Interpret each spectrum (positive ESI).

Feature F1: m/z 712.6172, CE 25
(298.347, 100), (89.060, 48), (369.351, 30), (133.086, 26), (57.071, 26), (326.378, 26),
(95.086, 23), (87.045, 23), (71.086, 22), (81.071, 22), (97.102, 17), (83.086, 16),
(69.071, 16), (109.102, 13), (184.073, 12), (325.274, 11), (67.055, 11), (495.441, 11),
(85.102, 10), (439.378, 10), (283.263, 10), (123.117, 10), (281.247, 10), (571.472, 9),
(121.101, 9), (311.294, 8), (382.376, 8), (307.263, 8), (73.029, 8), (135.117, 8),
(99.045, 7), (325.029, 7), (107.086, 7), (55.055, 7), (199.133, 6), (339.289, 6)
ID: Small ions: 109.102 C8H13+, 107.086 C8H11+, 99.045 C5H7O2+, 97.102 C7H13+, 95.086 C7H11+, 89.060 C4H9O2+, 87.045 C4H7O2+, 85.102 C6H13+, 83.086 C6H11+, 81.071 C6H9+, 73.029 C3H5O2+, 71.086 C5H11+, 69.071 C5H9+, 67.055 C5H7+. Often a marker: 89.060 (polyethylene glycol unit); isomers are possible.

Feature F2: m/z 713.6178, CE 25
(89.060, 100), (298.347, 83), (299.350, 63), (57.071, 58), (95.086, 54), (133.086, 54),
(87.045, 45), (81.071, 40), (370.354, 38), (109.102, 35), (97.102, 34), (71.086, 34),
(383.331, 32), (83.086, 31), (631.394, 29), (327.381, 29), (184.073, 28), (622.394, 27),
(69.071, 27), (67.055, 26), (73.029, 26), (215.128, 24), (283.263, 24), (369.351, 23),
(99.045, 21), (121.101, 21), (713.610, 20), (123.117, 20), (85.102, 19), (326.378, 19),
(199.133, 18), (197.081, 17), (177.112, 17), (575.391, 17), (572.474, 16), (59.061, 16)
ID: Small ions: 109.102 C8H13+, 99.045 C5H7O2+, 97.102 C7H13+, 95.086 C7H11+, 89.060 C4H9O2+, 87.045 C4H7O2+, 85.102 C6H13+, 83.086 C6H11+, 81.071 C6H9+, 73.029 C3H5O2+, 71.086 C5H11+, 69.071 C5H9+, 67.055 C5H7+, 59.061 C2H7N2+. Often a marker: 89.060 (polyethylene glycol unit); isomers are possible.

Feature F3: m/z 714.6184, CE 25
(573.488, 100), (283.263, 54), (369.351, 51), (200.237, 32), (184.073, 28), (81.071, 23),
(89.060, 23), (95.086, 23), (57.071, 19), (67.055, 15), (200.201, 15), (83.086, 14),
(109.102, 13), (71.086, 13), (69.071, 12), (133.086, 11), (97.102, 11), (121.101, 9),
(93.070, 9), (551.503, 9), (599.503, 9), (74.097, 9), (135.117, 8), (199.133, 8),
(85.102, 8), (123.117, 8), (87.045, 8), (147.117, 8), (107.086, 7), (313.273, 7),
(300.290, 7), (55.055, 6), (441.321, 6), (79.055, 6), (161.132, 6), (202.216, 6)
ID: Small ions: 109.102 C8H13+, 107.086 C8H11+, 97.102 C7H13+, 95.086 C7H11+, 93.070 C7H9+, 89.060 C4H9O2+, 87.045 C4H7O2+, 85.102 C6H13+, 83.086 C6H11+, 81.071 C6H9+, 79.055 C6H7+, 74.097 C4H12N+, 71.086 C5H11+, 69.071 C5H9+, 67.055 C5H7+. Often a marker: 89.060 (polyethylene glycol unit); isomers are possible.

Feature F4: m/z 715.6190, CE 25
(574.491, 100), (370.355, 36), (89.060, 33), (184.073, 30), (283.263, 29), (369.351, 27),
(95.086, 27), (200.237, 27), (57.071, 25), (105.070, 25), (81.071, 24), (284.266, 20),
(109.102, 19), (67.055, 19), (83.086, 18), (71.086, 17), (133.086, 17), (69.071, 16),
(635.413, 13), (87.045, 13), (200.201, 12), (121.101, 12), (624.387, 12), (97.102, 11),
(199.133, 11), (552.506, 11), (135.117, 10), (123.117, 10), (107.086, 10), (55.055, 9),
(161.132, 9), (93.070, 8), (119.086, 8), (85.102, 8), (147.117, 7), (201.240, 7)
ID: Small ions: 109.102 C8H13+, 107.086 C8H11+, 105.070 C8H9+, 97.102 C7H13+, 95.086 C7H11+, 93.070 C7H9+, 89.060 C4H9O2+, 87.045 C4H7O2+, 85.102 C6H13+, 83.086 C6H11+, 81.071 C6H9+, 71.086 C5H11+, 69.071 C5H9+, 67.055 C5H7+. Often a marker: 89.060 (polyethylene glycol unit); isomers are possible.

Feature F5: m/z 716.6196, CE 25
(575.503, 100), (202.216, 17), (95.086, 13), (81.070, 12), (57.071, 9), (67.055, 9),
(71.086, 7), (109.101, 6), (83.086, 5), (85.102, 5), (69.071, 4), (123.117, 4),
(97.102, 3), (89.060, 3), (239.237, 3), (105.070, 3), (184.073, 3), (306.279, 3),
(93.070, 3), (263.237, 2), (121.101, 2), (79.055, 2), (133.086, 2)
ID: Small ions: 95.086 C7H11+, 83.086 C6H11+, 81.070 C6H9+, 71.086 C5H11+, 67.055 C5H7+, 57.071 C4H9+.

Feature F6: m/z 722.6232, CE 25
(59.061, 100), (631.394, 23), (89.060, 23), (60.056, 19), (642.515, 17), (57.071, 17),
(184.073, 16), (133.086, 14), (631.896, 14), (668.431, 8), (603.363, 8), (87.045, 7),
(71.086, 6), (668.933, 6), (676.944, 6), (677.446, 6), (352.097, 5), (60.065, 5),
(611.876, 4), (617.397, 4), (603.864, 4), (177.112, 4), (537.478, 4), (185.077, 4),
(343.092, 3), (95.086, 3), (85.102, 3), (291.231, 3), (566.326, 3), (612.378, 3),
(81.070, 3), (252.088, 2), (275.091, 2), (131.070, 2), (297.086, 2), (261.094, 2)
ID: Small ions: 89.060 C4H9O2+, 87.045 C4H7O2+, 71.086 C5H11+, 59.061 C2H7N2+. Often a marker: 89.060 (polyethylene glycol unit); isomers are possible.

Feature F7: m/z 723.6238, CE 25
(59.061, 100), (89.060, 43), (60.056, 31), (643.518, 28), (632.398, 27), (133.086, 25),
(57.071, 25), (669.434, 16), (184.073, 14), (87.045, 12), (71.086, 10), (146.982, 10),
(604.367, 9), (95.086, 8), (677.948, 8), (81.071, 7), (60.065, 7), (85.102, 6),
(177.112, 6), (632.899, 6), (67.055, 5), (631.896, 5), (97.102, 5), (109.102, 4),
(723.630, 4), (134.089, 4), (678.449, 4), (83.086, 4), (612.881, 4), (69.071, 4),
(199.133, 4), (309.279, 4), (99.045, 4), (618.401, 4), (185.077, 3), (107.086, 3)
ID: Small ions: 95.086 C7H11+, 89.060 C4H9O2+, 87.045 C4H7O2+, 85.102 C6H13+, 81.071 C6H9+, 71.086 C5H11+, 67.055 C5H7+, 59.061 C2H7N2+. Often a marker: 89.060 (polyethylene glycol unit); isomers are possible.

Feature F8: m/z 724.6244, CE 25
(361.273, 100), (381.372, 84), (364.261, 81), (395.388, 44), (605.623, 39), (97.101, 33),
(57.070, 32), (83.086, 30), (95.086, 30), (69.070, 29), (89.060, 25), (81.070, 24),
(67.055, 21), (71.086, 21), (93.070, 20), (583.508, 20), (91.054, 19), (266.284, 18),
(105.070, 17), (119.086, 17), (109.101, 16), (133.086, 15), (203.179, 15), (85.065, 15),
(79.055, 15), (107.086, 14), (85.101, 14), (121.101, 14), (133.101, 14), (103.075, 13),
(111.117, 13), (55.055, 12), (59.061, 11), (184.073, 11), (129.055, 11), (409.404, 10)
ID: Small ions: 93.070 C7H9+, 91.054 C7H7+, 89.060 C4H9O2+, 85.101 C6H13+, 85.065 C5H9O+, 83.086 C6H11+, 81.070 C6H9+, 79.055 C6H7+, 71.086 C5H11+, 69.070 C5H9+, 67.055 C5H7+, 59.061 C2H7N2+, 57.070 C4H9+, 55.055 C4H7+. Often a marker: 91.054 (benzyl or tropylium), 89.060 (polyethylene glycol unit); isomers are possible.

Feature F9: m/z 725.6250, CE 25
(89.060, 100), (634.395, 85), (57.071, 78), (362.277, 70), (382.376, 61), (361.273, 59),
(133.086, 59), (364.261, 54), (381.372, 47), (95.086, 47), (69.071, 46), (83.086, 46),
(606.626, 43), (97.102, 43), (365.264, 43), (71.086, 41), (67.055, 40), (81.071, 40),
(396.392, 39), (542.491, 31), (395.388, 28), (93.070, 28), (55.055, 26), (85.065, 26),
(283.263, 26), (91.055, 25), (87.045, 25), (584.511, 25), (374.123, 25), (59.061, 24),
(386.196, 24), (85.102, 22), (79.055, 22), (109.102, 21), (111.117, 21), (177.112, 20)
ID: Small ions: 111.117 C8H15+, 109.102 C8H13+, 97.102 C7H13+, 95.086 C7H11+, 93.070 C7H9+, 91.055 C7H7+, 89.060 C4H9O2+, 87.045 C4H7O2+, 85.102 C6H13+, 85.065 C5H9O+, 83.086 C6H11+, 81.071 C6H9+, 79.055 C6H7+, 71.086 C5H11+, 69.071 C5H9+, 67.055 C5H7+, 59.061 C2H7N2+. Often a marker: 91.055 (benzyl or tropylium), 89.060 (polyethylene glycol unit); isomers are possible.

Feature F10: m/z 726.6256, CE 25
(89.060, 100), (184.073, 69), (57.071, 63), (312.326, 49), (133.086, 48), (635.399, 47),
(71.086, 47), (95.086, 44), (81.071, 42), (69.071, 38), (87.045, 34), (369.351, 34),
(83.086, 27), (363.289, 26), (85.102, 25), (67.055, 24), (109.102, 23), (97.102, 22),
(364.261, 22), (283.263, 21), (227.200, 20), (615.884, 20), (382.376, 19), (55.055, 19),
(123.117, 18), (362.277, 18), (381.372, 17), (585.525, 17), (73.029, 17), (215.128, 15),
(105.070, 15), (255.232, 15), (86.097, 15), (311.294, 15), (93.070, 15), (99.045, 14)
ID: Small ions: 109.102 C8H13+, 105.070 C8H9+, 99.045 C5H7O2+, 97.102 C7H13+, 95.086 C7H11+, 93.070 C7H9+, 89.060 C4H9O2+, 87.045 C4H7O2+, 86.097 C5H12N+, 85.102 C6H13+, 83.086 C6H11+, 81.071 C6H9+, 73.029 C3H5O2+, 71.086 C5H11+, 69.071 C5H9+, 67.055 C5H7+. Often a marker: 89.060 (polyethylene glycol unit); isomers are possible.

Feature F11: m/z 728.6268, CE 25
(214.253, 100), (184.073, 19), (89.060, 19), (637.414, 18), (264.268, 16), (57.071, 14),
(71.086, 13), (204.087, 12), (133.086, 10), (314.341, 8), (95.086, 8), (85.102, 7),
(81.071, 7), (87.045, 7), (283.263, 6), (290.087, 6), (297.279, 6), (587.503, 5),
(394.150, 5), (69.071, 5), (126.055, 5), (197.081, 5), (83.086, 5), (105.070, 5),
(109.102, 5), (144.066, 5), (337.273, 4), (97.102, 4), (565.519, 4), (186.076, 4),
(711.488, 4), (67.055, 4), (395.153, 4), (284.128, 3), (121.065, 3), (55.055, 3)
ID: Small ions: 95.086 C7H11+, 89.060 C4H9O2+, 87.045 C4H7O2+, 85.102 C6H13+, 81.071 C6H9+, 71.086 C5H11+, 69.071 C5H9+. Often a marker: 89.060 (polyethylene glycol unit); isomers are possible.

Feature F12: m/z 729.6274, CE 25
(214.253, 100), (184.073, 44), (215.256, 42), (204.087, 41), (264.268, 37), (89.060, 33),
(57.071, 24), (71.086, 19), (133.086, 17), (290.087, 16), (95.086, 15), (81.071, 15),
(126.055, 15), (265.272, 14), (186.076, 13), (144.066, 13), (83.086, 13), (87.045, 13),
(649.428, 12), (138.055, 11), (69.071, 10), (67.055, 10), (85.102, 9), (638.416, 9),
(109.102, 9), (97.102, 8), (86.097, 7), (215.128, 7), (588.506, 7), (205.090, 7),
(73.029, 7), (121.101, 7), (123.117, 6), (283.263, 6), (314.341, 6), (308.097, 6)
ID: Small ions: 109.102 C8H13+, 97.102 C7H13+, 95.086 C7H11+, 89.060 C4H9O2+, 87.045 C4H7O2+, 86.097 C5H12N+, 85.102 C6H13+, 83.086 C6H11+, 81.071 C6H9+, 73.029 C3H5O2+, 71.086 C5H11+, 69.071 C5H9+, 67.055 C5H7+. Often a marker: 89.060 (polyethylene glycol unit); isomers are possible.

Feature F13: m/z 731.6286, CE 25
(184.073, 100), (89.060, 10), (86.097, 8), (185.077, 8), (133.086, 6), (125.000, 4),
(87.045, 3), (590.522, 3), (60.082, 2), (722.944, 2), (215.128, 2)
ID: Small ions: 89.060 C4H9O2+, 86.097 C5H12N+.

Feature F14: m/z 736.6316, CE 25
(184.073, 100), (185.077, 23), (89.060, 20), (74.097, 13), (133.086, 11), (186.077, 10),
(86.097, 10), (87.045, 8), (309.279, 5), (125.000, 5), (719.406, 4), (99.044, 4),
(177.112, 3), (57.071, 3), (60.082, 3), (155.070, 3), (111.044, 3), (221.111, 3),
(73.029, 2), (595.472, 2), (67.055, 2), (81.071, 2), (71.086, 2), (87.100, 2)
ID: Small ions: 89.060 C4H9O2+, 87.045 C4H7O2+, 86.097 C5H12N+, 74.097 C4H12N+. Often a marker: 89.060 (polyethylene glycol unit); isomers are possible.

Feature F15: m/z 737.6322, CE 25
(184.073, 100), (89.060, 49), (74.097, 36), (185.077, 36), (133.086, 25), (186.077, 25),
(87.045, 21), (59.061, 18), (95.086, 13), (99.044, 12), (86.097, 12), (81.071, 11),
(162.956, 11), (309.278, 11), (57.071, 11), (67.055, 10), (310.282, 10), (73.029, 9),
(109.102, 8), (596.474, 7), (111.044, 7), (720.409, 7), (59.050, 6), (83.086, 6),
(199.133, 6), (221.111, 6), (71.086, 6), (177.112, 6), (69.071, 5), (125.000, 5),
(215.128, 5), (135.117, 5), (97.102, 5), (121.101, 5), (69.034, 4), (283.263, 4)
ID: Small ions: 111.044 C6H7O2+, 109.102 C8H13+, 99.044 C5H7O2+, 95.086 C7H11+, 89.060 C4H9O2+, 87.045 C4H7O2+, 86.097 C5H12N+, 83.086 C6H11+, 81.071 C6H9+, 74.097 C4H12N+, 73.029 C3H5O2+, 71.086 C5H11+, 69.071 C5H9+, 67.055 C5H7+, 59.061 C2H7N2+, 59.050 C3H7O+, 57.071 C4H9+. Often a marker: 89.060 (polyethylene glycol unit); isomers are possible.

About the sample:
Source: Mus musculus
Instrument: Thermo Q Exactive Plus Orbitrap
Study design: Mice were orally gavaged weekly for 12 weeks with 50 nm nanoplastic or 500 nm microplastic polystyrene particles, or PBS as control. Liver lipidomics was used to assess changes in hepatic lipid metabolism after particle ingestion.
Material: liver
Time: 12 weeks
Treatment: vehicle (PBS)
This injection: sample source: Liver; chromatography: None (Direct infusion)
Title: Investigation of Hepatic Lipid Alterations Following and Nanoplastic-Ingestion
